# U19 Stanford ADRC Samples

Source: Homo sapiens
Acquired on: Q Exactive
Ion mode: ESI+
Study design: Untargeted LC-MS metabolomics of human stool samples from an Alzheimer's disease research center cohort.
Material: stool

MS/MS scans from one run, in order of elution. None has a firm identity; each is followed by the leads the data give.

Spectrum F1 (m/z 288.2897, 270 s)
288.2898 100 C17H38NO2+ precursor
247.1782 14
235.2058 10
227.2005 19
220.9347 12
217.1955 13
161.1331 6
133.1019 6
116.0709 9
109.1015 11 C8H13+
106.0863 23
97.1013 13 C7H13+
95.0857 15 C7H11+
90.9767 40
88.0758 54
83.0857 11 C6H11+
81.0702 10 C6H9+
71.0858 8 C5H11+
70.0655 8
69.0702 18 C5H9+
67.0547 7 C5H7+
57.0704 12 C4H9+
ID: Tentative composition C17H38NO2+.

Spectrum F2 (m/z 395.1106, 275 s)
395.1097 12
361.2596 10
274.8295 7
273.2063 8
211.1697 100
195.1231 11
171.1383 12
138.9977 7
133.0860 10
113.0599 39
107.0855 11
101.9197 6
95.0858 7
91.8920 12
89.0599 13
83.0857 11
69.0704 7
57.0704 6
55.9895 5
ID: Ranked ion formulas (unconfirmed): C15H24O10P+ (score 0.64, explains 73%). Top candidate: [M+H]+ of C15H23O10P. If C15H24O10P+: fragment formulas: 211.1697 C13H23O2+, 195.1231 C8H19O5+, 171.1383 C10H19O2+, 133.0860 C6H13O3+, 113.0599 C6H9O2+, 107.0855 C8H11+, 95.0858 C7H11+, 89.0599 C4H9O2+, 83.0857 C6H11+, 69.0704 C5H9+, 57.0704 C4H9+. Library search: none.

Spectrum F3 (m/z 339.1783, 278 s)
339.1787 67 C16H28NaO6+ precursor
312.9536 11
305.2117 21
303.1965 15
256.1060 14
255.1019 95
223.0762 26
211.0949 36 C9H16NaO4+
177.0550 100 C10H9O3+
163.0738 12 C8H12NaO2+
151.0762 17 C9H11O2+
148.0478 29
147.0444 91 C9H7O2+
145.0289 28 C9H5O2+
131.0496 14 C9H7O+
123.1171 15 C9H15+
121.1015 23 C9H13+
119.0858 12 C9H11+
109.1015 14 C8H13+
95.0856 19 C7H11+
81.0701 25 C6H9+
69.0704 18 C5H9+
ID: Tentative composition C16H28NaO6+. Another ion of the same compound would help confirm this.

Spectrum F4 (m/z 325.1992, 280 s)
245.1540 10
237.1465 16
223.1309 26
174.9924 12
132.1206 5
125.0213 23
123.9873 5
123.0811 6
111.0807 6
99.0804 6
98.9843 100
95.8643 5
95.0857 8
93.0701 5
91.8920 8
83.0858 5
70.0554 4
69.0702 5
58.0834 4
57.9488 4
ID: By mass alone: 123.0811 C8H11O+, 111.0807 C7H11O+, 99.0804 C6H11O+, 95.0857 C7H11+, 83.0858 C6H11+. No confident formula. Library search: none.

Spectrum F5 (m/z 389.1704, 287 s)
389.1704 100 C16H31NaO7P+ precursor
372.2618 5
371.2589 16
355.2629 7
353.2479 7
335.2370 5
333.1078 28 C12H23NaO7P+
326.2564 9
325.2530 26
315.0969 9 C12H21NaO6P+
309.2578 10
307.2424 4
287.1018 5 C11H21NaO5P+
277.0448 11 C8H15NaO7P+
259.0346 15 C8H13NaO6P+
177.0290 8 C4H11NaO4P+
149.1327 4 C11H17+
149.0236 13 C8H5O3+
147.1171 21 C11H15+
145.1015 13 C11H13+
133.1015 4 C10H13+
95.0857 4 C7H11+
ID: C16H31NaO7P+; most likely C16H31O7P as [M+Na]+. No structure assigned. Class: Organic phosphonic acids and derivatives. Another ion of the same compound would help confirm this.

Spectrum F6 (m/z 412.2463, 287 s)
388.4054 2
367.1888 6 C16H32O7P+
349.1781 3
327.3032 2
312.1279 2
311.1259 9 C12H24O7P+
303.0442 2
293.1155 7
255.0634 9 C8H16O7P+
237.0526 15
199.0005 3
181.9937 3
180.9900 100 C4H6O6P+
162.9791 9 C4H4O5P+
152.9949 10 C3H6O5P+
134.9844 4
133.0864 2
95.0857 2
90.9766 1
89.0600 3
83.0856 1
57.0705 2
ID: C18H39NO7P+; most likely C18H35O7P as [M+NH4]+. No structure assigned.

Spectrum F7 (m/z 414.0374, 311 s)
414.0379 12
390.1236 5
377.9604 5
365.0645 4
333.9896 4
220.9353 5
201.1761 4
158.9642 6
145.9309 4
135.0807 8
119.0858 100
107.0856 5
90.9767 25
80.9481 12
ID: By mass alone: 135.0807 C9H11O+, 119.0858 C9H11+, 107.0856 C8H11+. No confident formula. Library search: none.

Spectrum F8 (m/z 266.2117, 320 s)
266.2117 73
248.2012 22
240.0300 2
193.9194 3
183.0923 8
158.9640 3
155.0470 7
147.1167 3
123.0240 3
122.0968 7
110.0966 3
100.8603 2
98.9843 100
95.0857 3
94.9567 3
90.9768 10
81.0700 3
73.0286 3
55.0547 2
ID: Tentative composition C16H28NO2+. This spectrum alone may not be enough to confirm it. Much of the strong signal is not assigned to this ion.

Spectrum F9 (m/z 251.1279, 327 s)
251.1259 12 C14H19O4+ precursor
134.0683 9
133.0651 100 C9H9O+
120.9350 5
108.0581 6
91.8914 9
80.9483 5
78.8852 4
74.9583 4
ID: C14H19O4+; most likely C14H18O4 as [M+H]+. No structure assigned.
Candidates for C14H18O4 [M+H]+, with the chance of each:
  Cinoxate, CCOCCOC(=O)C=Cc1ccc(OC)cc1 (0.48)
  none of these (0.52)

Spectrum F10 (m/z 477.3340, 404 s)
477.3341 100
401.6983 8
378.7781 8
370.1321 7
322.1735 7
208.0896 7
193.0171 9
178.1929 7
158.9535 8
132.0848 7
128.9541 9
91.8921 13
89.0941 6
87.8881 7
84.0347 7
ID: The ion is C30H46NaO3+. Another ion of the same compound would help confirm this.

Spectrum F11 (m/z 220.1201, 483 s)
220.1195 13 C10H14N5O+ precursor
202.1091 15 C10H12N5+
179.1123 17
179.0932 29 C8H11N4O+
178.1091 100 C8H12N5+
177.1140 11
175.0979 13 C9H11N4+
161.0825 37 C8H9N4+
138.1030 12 C7H12N3+
138.0859 8
137.0826 57 C6H9N4+
136.0872 19 C7H10N3+
135.0665 8 C6H7N4+
134.0716 10 C7H8N3+
124.0869 11 C6H10N3+
122.0715 10 C6H8N3+
112.0872 18 C5H10N3+
110.0715 18 C5H8N3+
97.0763 8 C5H9N2+
95.0605 12 C5H7N2+
83.0606 10 C4H7N2+
59.0609 8 C2H7N2+
ID: Tentative composition C10H14N5O+.
